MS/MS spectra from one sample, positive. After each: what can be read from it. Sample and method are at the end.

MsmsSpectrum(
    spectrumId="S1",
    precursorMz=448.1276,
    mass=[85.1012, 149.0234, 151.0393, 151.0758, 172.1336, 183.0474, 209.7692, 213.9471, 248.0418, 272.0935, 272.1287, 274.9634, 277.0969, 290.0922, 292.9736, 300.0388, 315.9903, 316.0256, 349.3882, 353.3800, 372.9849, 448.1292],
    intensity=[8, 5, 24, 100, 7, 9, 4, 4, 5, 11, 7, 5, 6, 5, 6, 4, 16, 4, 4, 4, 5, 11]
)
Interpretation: By mass alone: 172.1336 C9H18NO2+, 151.0758 C9H11O2+, 85.1012 C6H13+. Energy setting: 25.

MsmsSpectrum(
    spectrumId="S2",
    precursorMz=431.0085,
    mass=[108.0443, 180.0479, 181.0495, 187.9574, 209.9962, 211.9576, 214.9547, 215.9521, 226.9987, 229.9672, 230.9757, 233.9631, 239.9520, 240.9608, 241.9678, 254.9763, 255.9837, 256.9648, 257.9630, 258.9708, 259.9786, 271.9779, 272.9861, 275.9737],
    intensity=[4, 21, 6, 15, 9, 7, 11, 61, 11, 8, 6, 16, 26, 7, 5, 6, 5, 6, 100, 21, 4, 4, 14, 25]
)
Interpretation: Likely inorganic or metal-containing ion. Energy setting: 60.

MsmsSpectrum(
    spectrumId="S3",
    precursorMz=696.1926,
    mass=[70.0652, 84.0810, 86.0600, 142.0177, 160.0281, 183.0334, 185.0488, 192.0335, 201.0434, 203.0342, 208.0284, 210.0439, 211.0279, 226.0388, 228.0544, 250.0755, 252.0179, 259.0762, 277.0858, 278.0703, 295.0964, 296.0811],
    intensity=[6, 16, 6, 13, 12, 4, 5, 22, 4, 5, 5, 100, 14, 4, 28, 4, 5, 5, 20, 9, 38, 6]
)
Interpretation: By mass alone: 86.0600 C4H8NO+, 84.0810 C5H10N+, 70.0652 C4H8N+. Energy setting: 60.

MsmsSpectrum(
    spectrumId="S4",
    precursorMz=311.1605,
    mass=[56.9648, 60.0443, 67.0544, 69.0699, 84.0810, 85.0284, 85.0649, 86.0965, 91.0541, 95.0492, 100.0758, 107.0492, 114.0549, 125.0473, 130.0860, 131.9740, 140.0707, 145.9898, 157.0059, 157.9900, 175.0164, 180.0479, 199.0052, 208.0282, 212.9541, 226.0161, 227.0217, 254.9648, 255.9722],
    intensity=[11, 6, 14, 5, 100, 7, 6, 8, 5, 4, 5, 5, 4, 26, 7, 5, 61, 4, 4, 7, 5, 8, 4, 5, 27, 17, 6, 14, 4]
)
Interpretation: C15H23N2O5+; most likely C15H22N2O5 as [M+H]+. No structure assigned. Class: Carboxylic acids and derivatives. Energy setting: 50.
Peak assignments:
140.0707: C7H10NO2+
130.0860: C6H12NO2+
125.0473: C6H7NO2+•
114.0549: C5H8NO2+
107.0492: C7H7O+
100.0758: C5H10NO+
95.0492: C6H7O+
91.0541: C7H7+
86.0965: C5H12N+
85.0649: C5H9O+
85.0284: C4H5O2+
84.0810: C5H10N+
69.0699: C5H9+
67.0544: C5H7+
60.0443: C2H6NO+

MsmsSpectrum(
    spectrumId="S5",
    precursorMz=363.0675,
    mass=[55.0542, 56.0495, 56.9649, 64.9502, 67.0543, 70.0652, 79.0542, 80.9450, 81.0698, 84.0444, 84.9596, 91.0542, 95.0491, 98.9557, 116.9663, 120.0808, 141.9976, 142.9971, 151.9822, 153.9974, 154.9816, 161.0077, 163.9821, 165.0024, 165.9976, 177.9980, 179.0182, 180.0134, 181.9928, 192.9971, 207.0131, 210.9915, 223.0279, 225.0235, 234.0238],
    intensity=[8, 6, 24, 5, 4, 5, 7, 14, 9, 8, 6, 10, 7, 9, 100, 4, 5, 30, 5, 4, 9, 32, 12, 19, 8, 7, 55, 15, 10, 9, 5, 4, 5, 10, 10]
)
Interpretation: Losses from the precursor: C5H7NO3 to 234.0238. By mass alone: 95.0491 C6H7O+, 91.0542 C7H7+, 84.0444 C4H6NO+, 81.0698 C6H9+, 79.0542 C6H7+, 70.0652 C4H8N+, 56.0495 C3H6N+, 55.0542 C4H7+. Energy setting: 80.

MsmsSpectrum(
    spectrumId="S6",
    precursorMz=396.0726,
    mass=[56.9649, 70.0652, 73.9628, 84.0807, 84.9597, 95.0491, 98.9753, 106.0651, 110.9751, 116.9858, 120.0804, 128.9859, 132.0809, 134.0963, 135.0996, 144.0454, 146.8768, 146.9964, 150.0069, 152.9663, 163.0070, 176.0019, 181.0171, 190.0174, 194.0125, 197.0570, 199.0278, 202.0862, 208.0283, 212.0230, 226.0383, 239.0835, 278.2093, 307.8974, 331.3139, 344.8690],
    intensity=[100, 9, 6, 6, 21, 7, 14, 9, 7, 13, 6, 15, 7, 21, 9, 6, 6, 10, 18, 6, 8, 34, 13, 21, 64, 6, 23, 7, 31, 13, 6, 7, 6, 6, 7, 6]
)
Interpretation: By mass alone: 134.0963 C9H12N+, 132.0809 C9H10N+, 106.0651 C7H8N+, 95.0491 C6H7O+, 84.0807 C5H10N+, 70.0652 C4H8N+. Energy setting: 80.

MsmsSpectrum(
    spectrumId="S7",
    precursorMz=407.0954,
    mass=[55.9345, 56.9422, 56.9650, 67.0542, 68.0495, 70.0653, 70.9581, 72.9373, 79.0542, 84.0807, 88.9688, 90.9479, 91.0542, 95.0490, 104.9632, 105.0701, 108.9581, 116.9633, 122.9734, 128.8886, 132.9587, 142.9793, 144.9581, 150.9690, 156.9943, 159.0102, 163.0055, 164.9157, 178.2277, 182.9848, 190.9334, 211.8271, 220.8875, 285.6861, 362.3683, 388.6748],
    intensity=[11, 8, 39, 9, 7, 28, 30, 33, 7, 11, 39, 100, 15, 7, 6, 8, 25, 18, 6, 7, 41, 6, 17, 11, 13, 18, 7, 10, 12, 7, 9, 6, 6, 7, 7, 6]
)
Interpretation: By mass alone: 105.0701 C8H9+, 95.0490 C6H7O+, 91.0542 C7H7+, 84.0807 C5H10N+, 79.0542 C6H7+, 70.0653 C4H8N+, 68.0495 C4H6N+, 67.0542 C5H7+. Energy setting: 80.

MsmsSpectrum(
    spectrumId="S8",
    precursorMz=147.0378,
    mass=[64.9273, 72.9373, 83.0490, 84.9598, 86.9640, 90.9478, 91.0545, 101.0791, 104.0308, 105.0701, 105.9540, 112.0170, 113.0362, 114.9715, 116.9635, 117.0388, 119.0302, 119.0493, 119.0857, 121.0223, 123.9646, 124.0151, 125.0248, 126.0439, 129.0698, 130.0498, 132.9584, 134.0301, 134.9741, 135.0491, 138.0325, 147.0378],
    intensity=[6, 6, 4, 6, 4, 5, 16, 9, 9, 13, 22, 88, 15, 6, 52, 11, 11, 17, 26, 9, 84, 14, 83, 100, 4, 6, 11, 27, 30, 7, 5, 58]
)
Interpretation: Unknown. Energy setting: 20.

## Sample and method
Species named by the depositors: Homo sapiens
Study: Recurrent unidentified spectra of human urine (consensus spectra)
